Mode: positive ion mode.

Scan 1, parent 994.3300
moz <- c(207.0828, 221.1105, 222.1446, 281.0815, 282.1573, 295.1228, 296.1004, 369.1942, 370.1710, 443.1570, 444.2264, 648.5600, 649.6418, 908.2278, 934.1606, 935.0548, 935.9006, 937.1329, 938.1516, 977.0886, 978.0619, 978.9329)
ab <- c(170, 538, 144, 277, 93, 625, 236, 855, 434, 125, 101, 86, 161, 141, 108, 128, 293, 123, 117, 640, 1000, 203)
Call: Likely siloxane background ion. This scan alone may not settle the call. Eluted at 4077 s.

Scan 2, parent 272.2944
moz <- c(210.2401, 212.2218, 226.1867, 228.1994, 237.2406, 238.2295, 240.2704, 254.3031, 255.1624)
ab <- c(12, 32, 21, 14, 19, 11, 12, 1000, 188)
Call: Ion formula probably C17H38NO+. This scan alone may not settle the call. Much of the strong signal is not assigned to this ion. Eluted at 4086 s.

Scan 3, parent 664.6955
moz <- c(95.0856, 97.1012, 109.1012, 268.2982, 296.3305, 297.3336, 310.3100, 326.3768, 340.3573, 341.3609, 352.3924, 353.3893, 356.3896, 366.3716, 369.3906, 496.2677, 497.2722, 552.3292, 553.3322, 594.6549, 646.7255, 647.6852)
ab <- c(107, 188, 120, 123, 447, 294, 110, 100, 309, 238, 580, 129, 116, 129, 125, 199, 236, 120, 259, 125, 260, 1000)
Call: Ion formula probably C44H90NO2+. This scan alone may not settle the call. Eluted at 4083 s.

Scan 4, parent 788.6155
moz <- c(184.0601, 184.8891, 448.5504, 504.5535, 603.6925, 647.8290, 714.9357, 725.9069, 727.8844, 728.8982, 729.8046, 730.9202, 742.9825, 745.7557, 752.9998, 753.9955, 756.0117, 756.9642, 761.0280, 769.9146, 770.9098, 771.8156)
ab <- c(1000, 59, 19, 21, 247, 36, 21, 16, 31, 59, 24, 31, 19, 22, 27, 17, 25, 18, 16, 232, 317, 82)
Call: Ion formula probably C44H87NO8P+. Class: Glycerophospholipids. Eluted at 4090 s.

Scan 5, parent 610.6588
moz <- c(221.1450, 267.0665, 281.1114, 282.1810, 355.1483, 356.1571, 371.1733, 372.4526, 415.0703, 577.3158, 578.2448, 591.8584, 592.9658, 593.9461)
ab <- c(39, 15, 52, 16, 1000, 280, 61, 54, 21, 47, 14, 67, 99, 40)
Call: Likely siloxane background ion. This scan alone may not settle the call. Eluted at 4093 s.

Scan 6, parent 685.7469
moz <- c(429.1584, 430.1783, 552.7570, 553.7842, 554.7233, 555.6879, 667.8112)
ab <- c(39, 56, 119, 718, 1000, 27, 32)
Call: Likely inorganic or metal-containing ion. Eluted at 4075 s.

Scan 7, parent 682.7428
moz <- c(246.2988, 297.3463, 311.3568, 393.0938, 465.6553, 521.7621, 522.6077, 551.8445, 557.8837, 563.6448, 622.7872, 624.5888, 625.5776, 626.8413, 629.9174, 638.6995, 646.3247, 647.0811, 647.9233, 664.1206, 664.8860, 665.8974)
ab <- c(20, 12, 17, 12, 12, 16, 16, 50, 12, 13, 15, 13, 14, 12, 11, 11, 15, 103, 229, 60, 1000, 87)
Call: Likely inorganic or metal-containing ion. This scan alone may not settle the call. Eluted at 4086 s.

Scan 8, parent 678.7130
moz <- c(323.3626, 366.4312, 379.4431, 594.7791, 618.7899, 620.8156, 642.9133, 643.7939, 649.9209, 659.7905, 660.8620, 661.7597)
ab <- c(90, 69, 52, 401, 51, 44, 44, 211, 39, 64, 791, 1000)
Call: Likely inorganic or metal-containing ion. This scan alone may not settle the call. Eluted at 4076 s.

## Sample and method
Organism or sample type: Homo sapiens
MS platform: LTQ Orbitrap Velos
Preparation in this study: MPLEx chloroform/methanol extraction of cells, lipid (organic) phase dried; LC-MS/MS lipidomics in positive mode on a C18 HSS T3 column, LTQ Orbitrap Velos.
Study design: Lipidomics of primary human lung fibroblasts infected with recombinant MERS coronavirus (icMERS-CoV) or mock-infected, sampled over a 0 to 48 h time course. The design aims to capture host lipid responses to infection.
This injection: time: 12 h; method: lipidomics LC-MS/MS, HSST3 column, positive mode; treatment: mock infection (control); material: primary lung fibroblasts
Project: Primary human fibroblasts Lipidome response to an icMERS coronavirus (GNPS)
